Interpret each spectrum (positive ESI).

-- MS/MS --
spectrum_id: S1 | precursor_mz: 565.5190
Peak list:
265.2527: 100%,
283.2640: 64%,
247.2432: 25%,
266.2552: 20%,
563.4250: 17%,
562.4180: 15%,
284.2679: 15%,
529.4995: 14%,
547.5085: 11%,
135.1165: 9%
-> Tentative composition C36H69O4+. This scan alone may not settle the call. Retention time: 618 s.

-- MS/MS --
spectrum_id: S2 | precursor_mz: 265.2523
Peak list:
265.2526: 100% precursor,
247.2413: 19% C18H31+,
135.1163: 13% C10H15+,
81.0692: 11% C6H9+,
95.0846: 9% C7H11+,
149.1320: 9% C11H17+,
111.1169: 8% C8H15+,
83.0841: 8%,
121.0998: 7% C9H13+,
97.1006: 6% C7H13+
-> Likely formula C18H34O2 ([M+H-H2O]+, ion C18H33O+). Likely class: Fatty Acyls. (p = 0.80). Retention time: 620 s.

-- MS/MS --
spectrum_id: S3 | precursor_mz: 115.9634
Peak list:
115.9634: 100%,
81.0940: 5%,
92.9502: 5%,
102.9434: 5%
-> Likely inorganic or metal-containing ion. This scan alone may not settle the call. (p = 0.78). Retention time: 622 s.

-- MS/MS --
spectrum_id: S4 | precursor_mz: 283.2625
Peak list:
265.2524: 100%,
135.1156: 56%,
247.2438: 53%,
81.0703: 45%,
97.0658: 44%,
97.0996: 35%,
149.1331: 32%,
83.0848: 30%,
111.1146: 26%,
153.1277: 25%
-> Composition C18H35O2+; not identified further. Retention time: 625 s.

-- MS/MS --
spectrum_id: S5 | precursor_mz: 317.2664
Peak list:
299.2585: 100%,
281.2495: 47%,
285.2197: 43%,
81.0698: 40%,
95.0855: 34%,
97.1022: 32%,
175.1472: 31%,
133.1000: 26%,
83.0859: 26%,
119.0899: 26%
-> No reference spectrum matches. Formula: undetermined. Small ions: 95.0855 C7H11+, 81.0698 C6H9+. Retention time: 625 s.

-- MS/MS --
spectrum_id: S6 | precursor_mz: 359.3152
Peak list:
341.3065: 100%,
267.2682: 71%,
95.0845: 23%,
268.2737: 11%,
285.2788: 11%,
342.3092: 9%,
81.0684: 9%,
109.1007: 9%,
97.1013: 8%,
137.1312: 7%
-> Likely the lipid MG 18:0 (C21H42O4, [M+H]+). Retention time: 626 s.

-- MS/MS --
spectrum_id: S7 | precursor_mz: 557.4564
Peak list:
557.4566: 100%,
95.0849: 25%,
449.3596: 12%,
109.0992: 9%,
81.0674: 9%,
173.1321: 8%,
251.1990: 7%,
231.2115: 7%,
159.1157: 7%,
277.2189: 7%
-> Composition C36H61O4+; not identified further. This scan alone may not settle the call. Retention time: 632 s.

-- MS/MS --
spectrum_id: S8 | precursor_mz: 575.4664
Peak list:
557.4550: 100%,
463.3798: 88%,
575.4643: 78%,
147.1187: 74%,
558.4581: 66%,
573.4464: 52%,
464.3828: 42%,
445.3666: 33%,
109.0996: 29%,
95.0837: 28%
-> Tentative composition C36H63O5+. Retention time: 632 s.

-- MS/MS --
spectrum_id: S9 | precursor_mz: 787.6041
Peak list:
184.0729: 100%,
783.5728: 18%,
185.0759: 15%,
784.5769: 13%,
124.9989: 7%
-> Composition C44H85NO8P+; not identified further. Likely class: Glycerophospholipids. What was isolated is the M+1 isotope of that ion. (p = 0.96). Retention time: 633 s.

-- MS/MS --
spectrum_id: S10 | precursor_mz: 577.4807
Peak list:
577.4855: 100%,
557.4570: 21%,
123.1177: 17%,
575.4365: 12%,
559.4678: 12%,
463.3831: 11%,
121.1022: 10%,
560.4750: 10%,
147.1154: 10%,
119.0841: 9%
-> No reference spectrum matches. Formula: undetermined. Losses from the precursor: H2O to 559.4678. Retention time: 633 s.

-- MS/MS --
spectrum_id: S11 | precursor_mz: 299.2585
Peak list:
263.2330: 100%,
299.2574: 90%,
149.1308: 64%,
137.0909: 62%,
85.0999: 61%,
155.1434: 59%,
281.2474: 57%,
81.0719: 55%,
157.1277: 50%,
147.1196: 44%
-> Composition C18H35O3+; not identified further. This scan alone may not settle the call. Retention time: 635 s.

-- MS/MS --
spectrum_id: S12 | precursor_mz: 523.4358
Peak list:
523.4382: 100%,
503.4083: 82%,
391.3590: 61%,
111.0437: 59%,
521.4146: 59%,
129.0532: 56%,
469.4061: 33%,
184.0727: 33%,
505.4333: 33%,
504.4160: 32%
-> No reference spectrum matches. Formula: undetermined. Small ions: 111.0437 C6H7O2+. Retention time: 638 s.

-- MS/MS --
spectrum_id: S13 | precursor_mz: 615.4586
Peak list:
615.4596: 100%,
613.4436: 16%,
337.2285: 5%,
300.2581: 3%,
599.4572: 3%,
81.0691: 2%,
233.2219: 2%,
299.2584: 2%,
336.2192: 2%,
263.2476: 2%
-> Tentative composition C36H64NaO6+. This scan alone may not settle the call. Retention time: 642 s.

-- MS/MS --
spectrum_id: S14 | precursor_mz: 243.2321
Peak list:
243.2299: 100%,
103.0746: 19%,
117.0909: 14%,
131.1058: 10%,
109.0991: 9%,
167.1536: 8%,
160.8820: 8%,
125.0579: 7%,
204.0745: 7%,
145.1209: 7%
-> Likely formula C15H30O2 ([M+H]+, ion C15H31O2+). Retention time: 645 s.

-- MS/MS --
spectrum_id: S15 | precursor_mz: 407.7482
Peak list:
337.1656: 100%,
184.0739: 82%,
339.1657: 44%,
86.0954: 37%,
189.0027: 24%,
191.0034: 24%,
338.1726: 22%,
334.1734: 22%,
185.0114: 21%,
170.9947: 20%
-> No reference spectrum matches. Formula: undetermined. Retention time: 645 s.

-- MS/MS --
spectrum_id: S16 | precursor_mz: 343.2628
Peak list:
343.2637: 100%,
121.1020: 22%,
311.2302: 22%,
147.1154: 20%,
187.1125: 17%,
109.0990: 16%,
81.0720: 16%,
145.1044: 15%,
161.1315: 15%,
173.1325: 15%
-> Composition C23H35O2+; not identified further. Retention time: 646 s.

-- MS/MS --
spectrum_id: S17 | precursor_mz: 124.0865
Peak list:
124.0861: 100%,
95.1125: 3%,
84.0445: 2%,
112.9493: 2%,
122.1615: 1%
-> Tentative composition C6H10N3+. This scan alone may not settle the call. Retention time: 652 s.

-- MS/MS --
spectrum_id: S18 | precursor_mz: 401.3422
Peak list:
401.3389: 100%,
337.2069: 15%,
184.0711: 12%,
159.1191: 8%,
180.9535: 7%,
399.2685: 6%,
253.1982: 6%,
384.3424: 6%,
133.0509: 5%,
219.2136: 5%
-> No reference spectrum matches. Formula: undetermined. Retention time: 654 s.

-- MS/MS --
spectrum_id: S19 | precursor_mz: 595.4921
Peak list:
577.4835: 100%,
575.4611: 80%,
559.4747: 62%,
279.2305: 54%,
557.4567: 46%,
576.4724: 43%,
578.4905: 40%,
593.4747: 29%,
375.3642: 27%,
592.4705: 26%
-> Composition C36H67O6+; not identified further. This scan alone may not settle the call. Retention time: 655 s.

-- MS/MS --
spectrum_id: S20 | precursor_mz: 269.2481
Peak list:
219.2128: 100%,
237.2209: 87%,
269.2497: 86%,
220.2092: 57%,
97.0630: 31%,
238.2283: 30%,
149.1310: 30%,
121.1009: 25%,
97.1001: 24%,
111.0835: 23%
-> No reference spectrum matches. Formula: undetermined. Losses from the precursor: CH4O to 237.2209. Retention time: 655 s.

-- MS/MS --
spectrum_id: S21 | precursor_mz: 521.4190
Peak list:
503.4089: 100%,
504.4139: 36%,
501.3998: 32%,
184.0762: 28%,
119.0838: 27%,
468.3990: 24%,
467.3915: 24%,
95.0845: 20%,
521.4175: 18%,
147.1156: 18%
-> Tentative composition C32H57O5+. Retention time: 655 s.

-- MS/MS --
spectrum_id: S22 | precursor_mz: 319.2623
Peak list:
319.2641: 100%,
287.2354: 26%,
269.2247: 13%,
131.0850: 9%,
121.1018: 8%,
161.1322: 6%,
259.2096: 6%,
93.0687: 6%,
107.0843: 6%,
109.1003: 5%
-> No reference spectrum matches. Candidate ion formulas, none certain: C21H35O2+ (54% of fragment height). The first would be C21H34O2 as [M+H]+. Under C21H35O2+: peaks explained: 287.2354 C20H31O+, 269.2247 C20H29+, 161.1322 C12H17+, 131.0850 C10H11+, 109.1003 C8H13+, 107.0843 C8H11+, 93.0687 C7H9+. Losses from the precursor: CH4O to 287.2354. Retention time: 657 s.

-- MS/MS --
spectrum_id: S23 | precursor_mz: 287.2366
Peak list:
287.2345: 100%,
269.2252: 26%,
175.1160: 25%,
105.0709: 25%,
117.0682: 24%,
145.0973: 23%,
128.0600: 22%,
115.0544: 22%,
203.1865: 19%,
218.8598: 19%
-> Composition C20H31O+; not identified further. May be an in-source fragment. Some main peaks are unassigned, so the spectrum may be mixed. Retention time: 658 s.

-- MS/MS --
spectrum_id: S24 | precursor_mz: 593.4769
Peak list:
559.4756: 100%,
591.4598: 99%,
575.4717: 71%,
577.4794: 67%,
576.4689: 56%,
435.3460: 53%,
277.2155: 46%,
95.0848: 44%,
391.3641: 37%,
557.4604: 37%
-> Composition C36H65O6+; not identified further. This scan alone may not settle the call. Retention time: 660 s.

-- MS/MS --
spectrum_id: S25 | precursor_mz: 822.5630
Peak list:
184.0726: 100% C5H15NO4P+,
820.5478: 18%,
637.4802: 15%,
822.5622: 10% precursor,
804.5532: 10% C46H79NO8P+,
185.0765: 6%,
806.5676: 6%,
124.9987: 5% C2H6O4P+,
819.6020: 5%,
818.5947: 5%
-> A weak lead: PC 38:6;O, C46H80NO9P, [M+H]+. (p = 0.54). Retention time: 663 s.

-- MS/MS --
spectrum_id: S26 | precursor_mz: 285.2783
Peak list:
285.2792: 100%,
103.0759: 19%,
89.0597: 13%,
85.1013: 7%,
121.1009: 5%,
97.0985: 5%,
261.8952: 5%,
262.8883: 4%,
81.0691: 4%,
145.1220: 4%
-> Composition C18H37O2+; not identified further. Retention time: 665 s.

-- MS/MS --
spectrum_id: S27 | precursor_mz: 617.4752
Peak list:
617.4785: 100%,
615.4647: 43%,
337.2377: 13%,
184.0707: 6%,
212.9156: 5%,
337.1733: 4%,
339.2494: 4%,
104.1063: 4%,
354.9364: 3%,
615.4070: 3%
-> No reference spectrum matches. Formula: undetermined. Small ions: 104.1063 C5H14NO+. Retention time: 667 s.

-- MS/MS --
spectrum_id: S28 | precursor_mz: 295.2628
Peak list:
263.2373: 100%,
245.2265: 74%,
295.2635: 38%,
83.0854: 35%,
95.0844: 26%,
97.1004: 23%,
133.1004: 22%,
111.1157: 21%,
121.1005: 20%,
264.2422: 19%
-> Composition C19H35O2+; not identified further. Retention time: 668 s.

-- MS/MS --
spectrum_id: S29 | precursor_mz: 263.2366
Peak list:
263.2367: 100% precursor,
245.2262: 38% C18H29+,
149.1327: 17% C11H17+,
133.1018: 15%,
81.0681: 14%,
107.0844: 13% C8H11+,
165.1674: 12%,
109.1018: 11%,
246.2269: 11%,
163.1495: 9%
-> Composition C18H31O+; not identified further. This scan alone may not settle the call. (p = 0.98). Retention time: 669 s.

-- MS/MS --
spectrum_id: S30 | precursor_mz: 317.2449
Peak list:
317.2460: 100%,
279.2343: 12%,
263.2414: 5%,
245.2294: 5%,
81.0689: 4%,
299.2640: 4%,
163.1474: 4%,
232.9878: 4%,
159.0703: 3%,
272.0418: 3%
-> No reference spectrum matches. Formula: undetermined. Small ions: 163.1474 C12H19+. Retention time: 671 s.

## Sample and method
Organism: Homo sapiens
Instrument: maXis 4G
Preparation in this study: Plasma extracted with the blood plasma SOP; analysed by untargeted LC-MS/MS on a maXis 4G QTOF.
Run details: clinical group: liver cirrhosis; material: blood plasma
Project: Nobel twin study blood plasma
